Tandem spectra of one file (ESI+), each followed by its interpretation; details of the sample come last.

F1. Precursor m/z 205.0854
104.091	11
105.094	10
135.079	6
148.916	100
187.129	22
Tentative composition C12H13O3+. A better scan would help confirm this. Much of the strong signal is not assigned to this ion. Eluted at 13.6 min.

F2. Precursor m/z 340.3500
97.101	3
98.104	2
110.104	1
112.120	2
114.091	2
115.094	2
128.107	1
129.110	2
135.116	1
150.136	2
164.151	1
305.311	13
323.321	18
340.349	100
Small ions: 135.116 C10H15+, 128.107 C7H14NO+, 114.091 C6H12NO+, 97.101 C7H13+. Eluted at 13.8 min.

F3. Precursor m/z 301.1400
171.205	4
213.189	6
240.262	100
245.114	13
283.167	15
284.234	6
The ion is C16H22NaO4+. Another ion of the same compound would help confirm this. Eluted at 13.9 min.

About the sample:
MS platform: LTQ Velos ETD
Preparation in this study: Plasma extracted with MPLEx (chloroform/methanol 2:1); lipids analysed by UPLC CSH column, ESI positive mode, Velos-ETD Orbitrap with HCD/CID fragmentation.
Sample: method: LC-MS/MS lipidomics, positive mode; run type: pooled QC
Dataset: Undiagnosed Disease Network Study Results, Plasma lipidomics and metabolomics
